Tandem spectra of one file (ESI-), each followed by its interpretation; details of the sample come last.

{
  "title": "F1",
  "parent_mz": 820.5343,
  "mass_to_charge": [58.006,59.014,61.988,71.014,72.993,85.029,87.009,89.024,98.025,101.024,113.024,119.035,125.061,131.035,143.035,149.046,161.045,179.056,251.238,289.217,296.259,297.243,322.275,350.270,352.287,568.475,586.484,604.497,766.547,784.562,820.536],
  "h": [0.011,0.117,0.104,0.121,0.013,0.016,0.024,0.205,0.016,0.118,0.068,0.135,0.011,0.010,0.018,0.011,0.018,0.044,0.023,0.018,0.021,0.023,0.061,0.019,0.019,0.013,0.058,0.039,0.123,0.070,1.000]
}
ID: Ion formula probably C43H79ClNO11-. Estimated probability 0.51.
Peaks:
- 820.536 C43H79ClNO11- (precursor)
- 766.547 C43H76NO10- (loss of H3ClO)
- 350.270 C21H36NO3-
- 322.275 C20H36NO2-
- 297.243 C18H33O3-
- 296.259 C18H34NO2-
- 289.217 C19H29O2-
- 251.238 C17H31O-
- 179.056 C6H11O6-
- 161.045 C6H9O5-
- 149.046 C5H9O5-
- 143.035 C6H7O4-
- 131.035 C5H7O4-
- 125.061 C7H9O2-
- 119.035 C4H7O4-
- 113.024 C5H5O3-
- 101.024 C4H5O3-
- 98.025 C4H4NO2-
- 89.024 C3H5O3-
- 87.009 C3H3O3-
- 85.029 C4H5O2-
- 72.993 C2HO3-
- 71.014 C3H3O2-
- 59.014 C2H3O2-

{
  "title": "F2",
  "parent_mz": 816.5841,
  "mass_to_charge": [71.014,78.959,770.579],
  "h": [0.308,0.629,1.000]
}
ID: Ion formula probably C44H82NO12-. Estimated probability 0.50.
Peaks:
- 770.579 C43H80NO10- (loss of CH2O2)
- 71.014 C3H3O2-

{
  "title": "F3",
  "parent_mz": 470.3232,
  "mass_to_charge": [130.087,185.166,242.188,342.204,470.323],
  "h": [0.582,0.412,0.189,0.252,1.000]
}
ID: C24H44N3O6-; most likely C24H45N3O6 as [M-H]-. No structure assigned. A better scan would help confirm this. Estimated probability 0.90.
Peaks:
- 470.323 C24H44N3O6- (precursor)
- 342.204 C16H28N3O5-
- 242.188 C12H24N3O2-
- 185.166 C10H21N2O-
- 130.087 C6H12NO2-

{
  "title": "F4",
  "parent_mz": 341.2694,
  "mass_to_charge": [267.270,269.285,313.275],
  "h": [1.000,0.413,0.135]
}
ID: C20H37O4-; most likely C20H38O4 as [M-H]-. No structure assigned. Estimated probability 0.99.
Structure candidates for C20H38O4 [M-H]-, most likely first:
- 2-octadecoxy-2-oxoacetic acid, CCCCCCCCCCCCCCCCCCOC(=O)C(=O)O: 0.49
- not listed: 0.51
Peaks:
- 313.275 C19H37O3- (loss of CO)
- 269.285 C18H37O- (loss of C2O3)
- 267.270 C18H35O- (loss of C2H2O3)

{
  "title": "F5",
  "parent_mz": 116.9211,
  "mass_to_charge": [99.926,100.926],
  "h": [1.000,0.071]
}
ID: Likely inorganic or metal-containing ion. A better scan would help confirm this. Estimated probability 0.78.

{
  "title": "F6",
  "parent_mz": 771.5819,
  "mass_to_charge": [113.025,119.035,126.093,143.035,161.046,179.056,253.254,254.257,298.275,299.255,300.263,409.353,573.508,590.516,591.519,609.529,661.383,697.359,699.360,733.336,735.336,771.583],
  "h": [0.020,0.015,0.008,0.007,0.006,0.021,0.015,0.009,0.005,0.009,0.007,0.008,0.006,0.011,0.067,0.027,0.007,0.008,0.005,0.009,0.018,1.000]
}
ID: The ion is C43H80NO10-. The selected precursor is its M+1 isotope peak.

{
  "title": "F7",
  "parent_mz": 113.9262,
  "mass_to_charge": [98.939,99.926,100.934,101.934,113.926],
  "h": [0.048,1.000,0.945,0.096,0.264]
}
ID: Likely inorganic or metal-containing ion. Estimated probability 0.80.

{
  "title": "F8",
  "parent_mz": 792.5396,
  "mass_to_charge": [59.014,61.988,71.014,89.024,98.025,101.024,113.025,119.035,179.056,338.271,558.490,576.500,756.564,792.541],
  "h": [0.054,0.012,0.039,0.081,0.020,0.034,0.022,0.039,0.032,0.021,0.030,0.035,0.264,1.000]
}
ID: Neutral losses: HCl to 756.564. By mass alone: 119.035 C4H7O4-, 113.025 C5H5O3-, 101.024 C4H5O3-, 98.025 C4H4NO2-, 89.024 C3H5O3-, 71.014 C3H3O2-, 59.014 C2H3O2-. Commonly read as 89.024 (lactate), though other structures fit.

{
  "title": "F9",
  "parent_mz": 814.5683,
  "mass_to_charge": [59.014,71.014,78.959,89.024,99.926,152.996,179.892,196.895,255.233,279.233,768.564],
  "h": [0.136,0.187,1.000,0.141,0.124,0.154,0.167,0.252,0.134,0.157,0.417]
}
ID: Ion formula probably C44H80NO12-. A better scan would help confirm this. Much of the strong signal is not assigned to this ion.

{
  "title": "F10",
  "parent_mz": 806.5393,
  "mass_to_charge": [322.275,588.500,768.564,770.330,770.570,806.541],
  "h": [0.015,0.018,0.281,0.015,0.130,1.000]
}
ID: Ion formula probably C43H77NNaO11-. Another ion of the same compound would help confirm this.

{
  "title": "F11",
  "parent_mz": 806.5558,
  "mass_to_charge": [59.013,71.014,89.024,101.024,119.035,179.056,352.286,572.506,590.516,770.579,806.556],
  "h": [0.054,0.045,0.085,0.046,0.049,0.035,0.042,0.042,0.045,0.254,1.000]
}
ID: Probably HexCer 37:2;O4, C43H81NO10, as [M+Cl]-. Another ion of the same compound would help confirm this. Estimated probability 0.84.
Peaks:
- 806.556 C43H81ClNO10- (precursor)
- 770.579 C43H80NO10- (loss of HCl)
- 590.516 C37H68NO4-
- 352.286 C21H38NO3-
- 179.056 C6H11O6-
- 119.035 C4H7O4-
- 101.024 C4H5O3-
- 89.024 C3H5O3-
- 71.014 C3H3O2-
- 59.013 C2H3O2-

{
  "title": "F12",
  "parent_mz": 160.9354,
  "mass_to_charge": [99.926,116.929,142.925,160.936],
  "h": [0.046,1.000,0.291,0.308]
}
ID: Likely inorganic or metal-containing ion. Estimated probability 0.80.

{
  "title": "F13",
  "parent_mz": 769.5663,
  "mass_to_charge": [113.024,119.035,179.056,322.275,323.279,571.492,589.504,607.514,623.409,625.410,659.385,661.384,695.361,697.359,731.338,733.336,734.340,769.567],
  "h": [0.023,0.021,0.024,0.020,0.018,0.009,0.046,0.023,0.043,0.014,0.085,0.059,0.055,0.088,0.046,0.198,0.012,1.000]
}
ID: The ion is C43H78NO10-. The selected precursor is its M+1 isotope peak.

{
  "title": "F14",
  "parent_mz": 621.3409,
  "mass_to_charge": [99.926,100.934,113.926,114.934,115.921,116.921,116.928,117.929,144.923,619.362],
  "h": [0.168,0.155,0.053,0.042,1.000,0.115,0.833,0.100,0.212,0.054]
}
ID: The ion is C30H54O11P-. A better scan would help confirm this. Much of the strong signal is not assigned to this ion.

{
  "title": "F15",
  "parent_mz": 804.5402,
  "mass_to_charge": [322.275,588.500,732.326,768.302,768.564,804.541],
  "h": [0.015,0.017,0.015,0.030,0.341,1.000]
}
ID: Probably HexCer 37:3;O4, C43H79NO10, as [M+Cl]-. Another ion of the same compound would help confirm this. Estimated probability 0.85.
Peaks:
- 804.541 C43H79ClNO10- (precursor)
- 768.564 C43H78NO10- (loss of HCl)
- 588.500 C37H66NO4-
- 322.275 C20H36NO2-

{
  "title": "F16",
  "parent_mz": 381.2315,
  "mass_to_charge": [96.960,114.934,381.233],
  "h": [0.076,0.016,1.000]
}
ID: C18H37O6S-; most likely C18H38O6S as [M-H]-. No structure assigned. Class: Organic sulfuric acids and derivatives. Estimated probability 0.83.
Peaks:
- 381.233 C18H37O6S- (precursor)
- 96.960 HO4S-
